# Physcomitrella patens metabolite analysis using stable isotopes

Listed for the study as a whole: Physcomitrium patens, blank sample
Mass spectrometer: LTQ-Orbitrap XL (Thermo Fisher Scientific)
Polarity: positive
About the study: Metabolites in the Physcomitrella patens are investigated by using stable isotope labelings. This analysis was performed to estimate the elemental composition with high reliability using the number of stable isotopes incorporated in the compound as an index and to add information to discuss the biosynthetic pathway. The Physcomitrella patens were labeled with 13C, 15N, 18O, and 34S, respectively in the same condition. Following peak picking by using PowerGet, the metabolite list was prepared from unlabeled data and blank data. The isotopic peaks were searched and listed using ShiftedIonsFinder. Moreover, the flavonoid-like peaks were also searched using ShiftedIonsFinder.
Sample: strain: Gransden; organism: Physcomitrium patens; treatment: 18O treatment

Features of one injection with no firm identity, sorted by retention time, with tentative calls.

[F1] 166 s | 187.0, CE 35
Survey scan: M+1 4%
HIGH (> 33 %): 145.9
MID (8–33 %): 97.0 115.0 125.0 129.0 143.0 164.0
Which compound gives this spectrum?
Reads as inorganic or metal-containing ion. A better scan would help confirm this. (p = 0.78)

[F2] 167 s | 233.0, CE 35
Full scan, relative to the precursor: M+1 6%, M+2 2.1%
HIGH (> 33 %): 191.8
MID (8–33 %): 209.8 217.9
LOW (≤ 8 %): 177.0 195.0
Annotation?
Reads as inorganic or metal-containing ion. A better scan would help confirm this. (p = 0.78)

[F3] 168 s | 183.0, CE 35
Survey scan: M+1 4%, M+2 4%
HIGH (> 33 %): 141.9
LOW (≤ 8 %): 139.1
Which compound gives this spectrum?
Reads as inorganic or metal-containing ion. (p = 0.65)

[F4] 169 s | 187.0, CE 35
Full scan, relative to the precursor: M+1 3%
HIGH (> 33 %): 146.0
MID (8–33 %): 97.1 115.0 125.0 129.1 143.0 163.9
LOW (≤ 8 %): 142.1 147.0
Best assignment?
Reads as inorganic or metal-containing ion. A better scan would help confirm this. (p = 0.78)

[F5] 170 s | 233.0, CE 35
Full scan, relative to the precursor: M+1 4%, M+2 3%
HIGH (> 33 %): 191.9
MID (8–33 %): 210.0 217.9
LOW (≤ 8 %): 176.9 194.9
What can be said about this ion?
Reads as inorganic or metal-containing ion. A better scan would help confirm this. (p = 0.78)

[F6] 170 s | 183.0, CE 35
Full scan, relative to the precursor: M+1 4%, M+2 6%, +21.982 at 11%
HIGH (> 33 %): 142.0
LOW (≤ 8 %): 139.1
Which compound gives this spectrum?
Reads as inorganic or metal-containing ion. (p = 0.65)

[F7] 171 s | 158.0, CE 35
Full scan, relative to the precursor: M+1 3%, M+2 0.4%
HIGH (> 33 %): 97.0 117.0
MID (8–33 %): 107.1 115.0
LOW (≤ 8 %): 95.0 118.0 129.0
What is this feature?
Reads as inorganic or metal-containing ion. A better scan would help confirm this. (p = 0.76)

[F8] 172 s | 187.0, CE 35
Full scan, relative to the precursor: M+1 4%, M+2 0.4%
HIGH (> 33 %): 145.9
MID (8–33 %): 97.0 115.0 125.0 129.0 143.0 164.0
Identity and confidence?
Reads as inorganic or metal-containing ion. A better scan would help confirm this. (p = 0.78)

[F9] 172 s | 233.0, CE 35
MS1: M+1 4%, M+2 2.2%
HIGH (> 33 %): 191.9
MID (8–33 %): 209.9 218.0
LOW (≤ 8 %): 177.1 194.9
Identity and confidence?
Reads as inorganic or metal-containing ion. (p = 0.65)

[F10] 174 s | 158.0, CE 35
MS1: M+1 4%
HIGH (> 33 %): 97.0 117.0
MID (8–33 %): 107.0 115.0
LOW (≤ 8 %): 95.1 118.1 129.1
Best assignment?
Reads as inorganic or metal-containing ion. A better scan would help confirm this. (p = 0.78)

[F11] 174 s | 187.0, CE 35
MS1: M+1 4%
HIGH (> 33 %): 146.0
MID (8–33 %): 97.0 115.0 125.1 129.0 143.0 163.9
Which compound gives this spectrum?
Reads as inorganic or metal-containing ion. A better scan would help confirm this. (p = 0.78)

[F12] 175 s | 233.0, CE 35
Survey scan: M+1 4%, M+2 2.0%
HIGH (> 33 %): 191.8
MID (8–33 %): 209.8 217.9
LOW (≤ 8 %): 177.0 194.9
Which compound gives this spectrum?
Reads as inorganic or metal-containing ion. (p = 0.65)

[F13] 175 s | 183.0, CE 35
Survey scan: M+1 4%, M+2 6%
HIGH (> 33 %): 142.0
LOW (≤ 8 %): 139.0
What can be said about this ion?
Reads as inorganic or metal-containing ion. (p = 0.65)

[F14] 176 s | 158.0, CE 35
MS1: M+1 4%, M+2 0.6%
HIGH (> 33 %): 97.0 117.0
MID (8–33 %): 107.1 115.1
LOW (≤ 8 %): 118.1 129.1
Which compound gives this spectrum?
Reads as inorganic or metal-containing ion. A better scan would help confirm this. (p = 0.78)

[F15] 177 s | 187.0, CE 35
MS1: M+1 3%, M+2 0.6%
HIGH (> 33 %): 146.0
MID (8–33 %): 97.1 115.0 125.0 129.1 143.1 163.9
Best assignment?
Reads as inorganic or metal-containing ion. A better scan would help confirm this. (p = 0.78)
